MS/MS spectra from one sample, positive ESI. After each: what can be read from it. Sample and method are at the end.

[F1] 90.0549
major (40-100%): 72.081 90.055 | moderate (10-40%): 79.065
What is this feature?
Ion formula C3H8NO2+; adduct and structure open. A better scan would help confirm this. Some main peaks are unassigned, so the spectrum may be mixed. The spectrum may be mixed. Observed at 6.4 min. CE 53.

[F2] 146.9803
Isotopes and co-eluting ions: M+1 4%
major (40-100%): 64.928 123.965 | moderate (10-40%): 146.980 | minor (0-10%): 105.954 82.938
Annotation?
Reads as inorganic or metal-containing ion. (p = 0.80). Observed at 6.4 min. CE 53.

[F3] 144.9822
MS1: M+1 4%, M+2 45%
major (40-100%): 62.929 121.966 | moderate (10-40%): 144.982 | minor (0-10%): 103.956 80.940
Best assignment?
Reads as inorganic or metal-containing ion. (p = 0.80). Observed at 6.4 min. CE 53.

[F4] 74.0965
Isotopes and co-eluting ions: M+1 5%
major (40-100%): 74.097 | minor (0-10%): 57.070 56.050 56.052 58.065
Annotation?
Ion formula C4H12N+; adduct and structure open. Likely class: Organonitrogen compounds. (p = 0.90). Observed at 6.4 min. CE 53.
Structure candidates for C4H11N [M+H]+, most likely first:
- N-Butylamine, CCCCN 8%
- Isobutylamine, CC(C)CN 8%
- Sec-Butylamine, CCC(C)N 8%
- Diethylamine, CCNCC 7%
- Tert-Butylamine, CC(C)(C)N 5%
- not listed 64%
Peaks:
- 57.070: C4H9+ (loss of NH3)
- 58.065: C3H8N+ (loss of CH4)
- 74.097: C4H12N+ (precursor)

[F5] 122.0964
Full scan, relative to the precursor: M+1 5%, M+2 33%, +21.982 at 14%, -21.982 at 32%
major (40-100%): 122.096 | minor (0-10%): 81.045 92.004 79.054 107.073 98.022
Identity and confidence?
Best ion formula, uncertain: C8H12N+. Observed at 6.4 min. CE 53.

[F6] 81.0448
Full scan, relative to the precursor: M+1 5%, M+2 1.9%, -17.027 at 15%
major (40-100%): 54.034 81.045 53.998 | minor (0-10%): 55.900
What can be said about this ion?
Best ion formula, uncertain: C4H5N2+. (p = 0.68). Observed at 6.4 min. CE 53.
Structure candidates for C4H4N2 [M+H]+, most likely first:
- Pyrimidine, c1cncnc1 25%
- Pyrazine, c1cnccn1 8%
- Pyridazine, c1ccnnc1 4%
- not listed 63%
Peaks:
- 54.034: C3H4N+ (loss of HCN)
- 81.045: C4H5N2+ (precursor)

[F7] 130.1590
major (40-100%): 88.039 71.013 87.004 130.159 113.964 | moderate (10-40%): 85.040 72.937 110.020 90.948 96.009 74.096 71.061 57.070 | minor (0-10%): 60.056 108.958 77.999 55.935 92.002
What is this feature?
Ion formula C8H20N+; adduct and structure open. Some main peaks are unassigned, so the spectrum may be mixed. The spectrum may be mixed. Observed at 6.4 min. CE 53.

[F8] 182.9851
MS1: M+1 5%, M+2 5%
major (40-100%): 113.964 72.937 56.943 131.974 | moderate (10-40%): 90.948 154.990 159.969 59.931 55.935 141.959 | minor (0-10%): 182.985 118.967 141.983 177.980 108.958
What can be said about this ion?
Reads as inorganic or metal-containing ion. (p = 0.80). Observed at 6.4 min. CE 53.

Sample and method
Acquired on: Thermo Q Exactive Orbitrap
Study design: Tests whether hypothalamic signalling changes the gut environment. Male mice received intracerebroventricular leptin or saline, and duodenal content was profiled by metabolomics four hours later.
Run type: blank
Project: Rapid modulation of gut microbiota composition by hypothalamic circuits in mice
